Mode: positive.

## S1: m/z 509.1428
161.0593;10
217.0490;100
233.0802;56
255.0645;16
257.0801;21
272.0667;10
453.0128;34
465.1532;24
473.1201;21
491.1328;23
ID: Tentative composition C27H25O10+. Elutes at 4.4 min.
Fragment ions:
- 491.1328 = C27H23O9+
- 473.1201 = C27H21O8+
- 465.1532 = C26H25O8+
- 257.0801 = C15H13O4+
- 255.0645 = C15H11O4+
- 233.0802 = C13H13O4+
- 217.0490 = C12H9O4+
- 161.0593 = C10H9O2+

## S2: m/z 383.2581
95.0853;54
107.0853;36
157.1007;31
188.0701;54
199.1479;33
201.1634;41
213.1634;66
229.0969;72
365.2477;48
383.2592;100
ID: Tentative composition C25H35O3+. Another ion of the same compound would help confirm this. Elutes at 4.4 min.
Fragment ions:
- 383.2592 = C25H35O3+ (precursor)
- 365.2477 = C25H33O2+
- 213.1634 = C16H21+
- 201.1634 = C15H21+
- 199.1479 = C15H19+
- 157.1007 = C12H13+
- 107.0853 = C8H11+
- 95.0853 = C7H11+

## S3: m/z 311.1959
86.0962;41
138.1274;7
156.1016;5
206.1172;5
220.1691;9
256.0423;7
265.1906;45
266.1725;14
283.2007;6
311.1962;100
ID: Ion C16H27N2O4+, likely [M+H]+ of C16H26N2O4; structure open. Elutes at 4.5 min.
Fragment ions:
- 311.1962 = C16H27N2O4+ (precursor)
- 283.2007 = C15H27N2O3+
- 265.1906 = C15H25N2O2+
- 220.1691 = C14H22NO+
- 206.1172 = C12H16NO2+
- 156.1016 = C8H14NO2+
- 138.1274 = C9H16N+
- 86.0962 = C5H12N+

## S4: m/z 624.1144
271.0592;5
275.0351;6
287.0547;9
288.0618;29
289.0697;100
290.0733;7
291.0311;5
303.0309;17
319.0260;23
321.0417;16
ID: Ion C30H26NO12S+, likely [M+NH4]+ of C30H22O12S; structure open. Elutes at 4.4 min.
Fragment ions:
- 321.0417 = C15H13O6S+
- 319.0260 = C15H11O6S+
- 303.0309 = C15H11O5S+
- 291.0311 = C14H11O5S+
- 289.0697 = C15H13O6+
- 288.0618 = C15H12O6+•
- 287.0547 = C15H11O6+
- 271.0592 = C15H11O5+

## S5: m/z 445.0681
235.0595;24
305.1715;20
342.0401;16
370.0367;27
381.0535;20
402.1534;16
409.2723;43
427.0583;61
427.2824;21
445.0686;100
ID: Tentative composition C20H17N2O8S+. Elutes at 4.5 min.
Fragment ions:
- 445.0686 = C20H17N2O8S+ (precursor)
- 427.0583 = C20H15N2O7S+
- 381.0535 = C19H13N2O5S+
- 370.0367 = C18H12NO6S+
- 235.0595 = C12H11O5+

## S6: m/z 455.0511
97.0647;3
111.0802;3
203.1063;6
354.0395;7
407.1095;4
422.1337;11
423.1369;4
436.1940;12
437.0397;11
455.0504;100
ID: Tentative composition C19H16N2NaO8S+. Another ion of the same compound would help confirm this. Elutes at 4.5 min.

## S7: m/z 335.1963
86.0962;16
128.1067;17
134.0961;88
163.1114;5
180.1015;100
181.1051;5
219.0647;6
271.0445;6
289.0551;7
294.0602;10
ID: Ion C18H27N2O4+, likely [M+H]+ of C18H26N2O4; structure open. Class: Carboxylic acids and derivatives. A better scan would help confirm this. Elutes at 4.4 min.
Ranked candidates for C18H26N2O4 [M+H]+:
- Simplicilliumtide H, CCC(C)C(NC(C)=O)C(=O)N(C)C(Cc1ccccc1)C(=O)O, p=0.20
- CC(=O)NC(CC(C)C)C(=O)N(C)C(Cc1ccccc1)C(=O)O (in silico), p=0.05
- something else, p=0.75
Fragment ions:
- 219.0647 = C12H11O4+
- 180.1015 = C10H14NO2+
- 163.1114 = C11H15O+
- 134.0961 = C9H12N+
- 128.1067 = C7H14NO+
- 86.0962 = C5H12N+

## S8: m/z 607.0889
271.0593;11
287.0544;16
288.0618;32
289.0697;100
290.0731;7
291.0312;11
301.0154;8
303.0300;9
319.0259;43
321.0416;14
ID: Tentative composition C30H23O12S+. Elutes at 4.4 min.
Fragment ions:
- 321.0416 = C15H13O6S+
- 319.0259 = C15H11O6S+
- 301.0154 = C15H9O5S+
- 291.0312 = C14H11O5S+
- 289.0697 = C15H13O6+
- 288.0618 = C15H12O6+•
- 287.0544 = C15H11O6+
- 271.0593 = C15H11O5+

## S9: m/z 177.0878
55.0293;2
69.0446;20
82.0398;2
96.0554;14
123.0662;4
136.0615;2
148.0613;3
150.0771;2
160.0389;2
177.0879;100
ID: Ion C7H9N6+, likely [M+H]+ of C7H8N6; structure open. Elutes at 4.4 min.
Fragment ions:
- 177.0879 = C7H9N6+ (precursor)
- 150.0771 = C6H8N5+
- 148.0613 = C6H6N5+
- 136.0615 = C5H6N5+
- 123.0662 = C5H7N4+
- 96.0554 = C4H6N3+
- 82.0398 = C3H4N3+
- 69.0446 = C3H5N2+
- 55.0293 = C2H3N2+

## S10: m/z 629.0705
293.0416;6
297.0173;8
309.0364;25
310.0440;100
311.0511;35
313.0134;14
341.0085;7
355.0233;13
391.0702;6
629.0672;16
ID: Tentative composition C30H22NaO12S+. Elutes at 4.4 min.
Fragment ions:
- 629.0672 = C30H22NaO12S+ (precursor)
- 341.0085 = C15H10NaO6S+

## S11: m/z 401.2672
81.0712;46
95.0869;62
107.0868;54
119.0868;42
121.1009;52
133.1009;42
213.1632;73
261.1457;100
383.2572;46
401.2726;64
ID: Losses from the precursor: H2O to 383.2572. By mass alone: 133.1009 C10H13+, 121.1009 C9H13+. Elutes at 4.4 min.

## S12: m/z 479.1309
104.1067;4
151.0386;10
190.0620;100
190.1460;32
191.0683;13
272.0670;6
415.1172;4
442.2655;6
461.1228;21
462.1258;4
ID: Tentative composition C25H18F3N4O3+. Elutes at 4.5 min.
Fragment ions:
- 272.0670 = C16H9F3N+
- 190.0620 = C6H9FN3O3+
- 151.0386 = C8H7O3+

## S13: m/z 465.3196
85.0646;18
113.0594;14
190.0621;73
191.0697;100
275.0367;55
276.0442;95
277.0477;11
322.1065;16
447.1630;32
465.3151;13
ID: Tentative composition C27H45O6+. Elutes at 4.5 min.

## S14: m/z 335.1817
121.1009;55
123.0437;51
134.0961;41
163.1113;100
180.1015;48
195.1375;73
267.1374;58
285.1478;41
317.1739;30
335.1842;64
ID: By mass alone: 163.1113 C11H15O+, 134.0961 C9H12N+, 123.0437 C7H7O2+, 121.1009 C9H13+. Elutes at 4.5 min.

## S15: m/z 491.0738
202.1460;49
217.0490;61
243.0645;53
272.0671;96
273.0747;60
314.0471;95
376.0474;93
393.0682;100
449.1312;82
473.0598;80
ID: Tentative formulas, best first: C21H19N2O10S+ (score 0.39, explains 77%). Elutes at 4.4 min.

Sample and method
Source: Alternaria
Acquired on: Q Exactive
This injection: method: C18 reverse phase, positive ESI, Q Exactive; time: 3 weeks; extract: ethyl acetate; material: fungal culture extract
Data set: Chemical and Genetic Fungal Diversity
